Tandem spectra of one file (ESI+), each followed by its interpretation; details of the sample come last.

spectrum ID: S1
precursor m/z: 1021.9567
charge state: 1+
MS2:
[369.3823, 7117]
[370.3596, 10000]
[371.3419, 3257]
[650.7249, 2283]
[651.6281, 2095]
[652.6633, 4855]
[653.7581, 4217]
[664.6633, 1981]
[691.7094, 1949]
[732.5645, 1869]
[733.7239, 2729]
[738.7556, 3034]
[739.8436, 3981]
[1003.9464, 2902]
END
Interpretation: Tentative composition C72H123O2+. The selected precursor is its M+2 isotope peak. Elutes at 29.5 min.

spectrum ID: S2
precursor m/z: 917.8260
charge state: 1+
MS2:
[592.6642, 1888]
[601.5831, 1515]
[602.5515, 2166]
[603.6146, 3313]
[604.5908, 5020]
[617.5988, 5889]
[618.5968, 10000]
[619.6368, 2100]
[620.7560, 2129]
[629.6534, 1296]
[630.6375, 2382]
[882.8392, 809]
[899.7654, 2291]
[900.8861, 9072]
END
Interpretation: Tentative composition C57H109N2O6+. This ion alone may not settle the call. (p = 0.81). Elutes at 28.4 min.
Annotated peaks: m/z 619.6368 C42H83O2+; m/z 617.5988 C40H77N2O2+; m/z 602.5515 C39H72NO3+

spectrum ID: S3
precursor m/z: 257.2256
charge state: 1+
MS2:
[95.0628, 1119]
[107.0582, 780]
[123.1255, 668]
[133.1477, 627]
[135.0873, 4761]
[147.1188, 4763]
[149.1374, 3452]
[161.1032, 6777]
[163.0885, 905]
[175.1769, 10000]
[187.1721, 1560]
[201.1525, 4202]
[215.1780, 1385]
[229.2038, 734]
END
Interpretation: Ion formula C19H29+; adduct and structure open. This scan alone may not settle the call. Much of the strong signal is not assigned to this ion. Elutes at 28.6 min.

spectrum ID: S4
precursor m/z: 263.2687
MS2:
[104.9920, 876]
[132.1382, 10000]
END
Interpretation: Tentative composition C14H35N2O2+. (p = 0.74). Elutes at 32.1 min.
Annotated peaks: m/z 132.1382 C7H18NO+

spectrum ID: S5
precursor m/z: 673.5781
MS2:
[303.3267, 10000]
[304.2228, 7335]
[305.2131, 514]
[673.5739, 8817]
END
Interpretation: Tentative composition C45H76NaO2+. The selected precursor is its M+2 isotope peak. Elutes at 28.7 min.

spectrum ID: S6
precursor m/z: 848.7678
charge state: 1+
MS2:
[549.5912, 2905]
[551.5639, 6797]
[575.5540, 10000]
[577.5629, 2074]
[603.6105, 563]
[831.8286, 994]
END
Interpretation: Ion formula C53H102NO6+; adduct and structure open. This scan alone may not settle the call. Elutes at 27.8 min.

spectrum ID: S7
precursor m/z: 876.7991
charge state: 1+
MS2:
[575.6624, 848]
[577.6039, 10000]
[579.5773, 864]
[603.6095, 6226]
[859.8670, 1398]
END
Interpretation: Ion formula C55H106NO6+; adduct and structure open. This scan alone may not settle the call. Elutes at 28.3 min.

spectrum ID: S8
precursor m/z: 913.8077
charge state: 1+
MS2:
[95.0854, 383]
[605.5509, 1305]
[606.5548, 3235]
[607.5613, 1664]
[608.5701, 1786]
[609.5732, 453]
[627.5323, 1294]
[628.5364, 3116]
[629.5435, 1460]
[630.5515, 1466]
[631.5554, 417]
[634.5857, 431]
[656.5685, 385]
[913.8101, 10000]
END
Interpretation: Tentative composition C57H108NaO6+. Elutes at 29.6 min.

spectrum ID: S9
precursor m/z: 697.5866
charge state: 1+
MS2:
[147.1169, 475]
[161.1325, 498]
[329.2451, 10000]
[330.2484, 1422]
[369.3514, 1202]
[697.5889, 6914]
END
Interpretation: Likely formula C47H78O2 ([M+Na]+, ion C47H78NaO2+). Class: Steroids and steroid derivatives. (p = 0.95). Elutes at 28.7 min.
Annotated peaks: m/z 697.5889 C47H78NaO2+ precursor; m/z 369.3514 C27H45+; m/z 329.2451 C20H34NaO2+; m/z 161.1325 C12H17+; m/z 147.1169 C11H15+

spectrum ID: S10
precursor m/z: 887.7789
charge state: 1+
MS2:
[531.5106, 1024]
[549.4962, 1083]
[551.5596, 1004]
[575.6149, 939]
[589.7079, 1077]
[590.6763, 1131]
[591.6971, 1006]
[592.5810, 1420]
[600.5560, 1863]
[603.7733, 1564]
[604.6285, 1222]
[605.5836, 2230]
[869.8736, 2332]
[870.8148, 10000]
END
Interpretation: Tentative composition C55H103N2O6+. This ion alone may not settle the call. Elutes at 27.3 min.

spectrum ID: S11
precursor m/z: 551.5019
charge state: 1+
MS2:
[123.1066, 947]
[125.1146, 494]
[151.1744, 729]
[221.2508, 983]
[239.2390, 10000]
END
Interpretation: Tentative composition C35H67O4+. Elutes at 28.2 min.

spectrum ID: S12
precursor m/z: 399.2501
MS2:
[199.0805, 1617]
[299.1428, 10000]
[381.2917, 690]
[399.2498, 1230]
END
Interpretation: Ion formula C18H40O7P+; adduct and structure open. This scan alone may not settle the call. Much of the strong signal is not assigned to this ion. Elutes at 30.2 min.

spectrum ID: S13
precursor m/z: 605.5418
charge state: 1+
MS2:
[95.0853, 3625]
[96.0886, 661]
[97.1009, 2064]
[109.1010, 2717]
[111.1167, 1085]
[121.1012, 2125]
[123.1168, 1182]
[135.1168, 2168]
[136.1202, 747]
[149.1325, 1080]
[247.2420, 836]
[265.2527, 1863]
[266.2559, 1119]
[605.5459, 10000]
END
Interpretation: Low-mass fragments fit 149.1325 C11H17+, 135.1168 C10H15+, 123.1168 C9H15+, 121.1012 C9H13+, 111.1167 C8H15+, 109.1010 C8H13+, 97.1009 C7H13+, 95.0853 C7H11+. Elutes at 28.3 min.

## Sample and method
Acquired on: LTQ Velos ETD
Study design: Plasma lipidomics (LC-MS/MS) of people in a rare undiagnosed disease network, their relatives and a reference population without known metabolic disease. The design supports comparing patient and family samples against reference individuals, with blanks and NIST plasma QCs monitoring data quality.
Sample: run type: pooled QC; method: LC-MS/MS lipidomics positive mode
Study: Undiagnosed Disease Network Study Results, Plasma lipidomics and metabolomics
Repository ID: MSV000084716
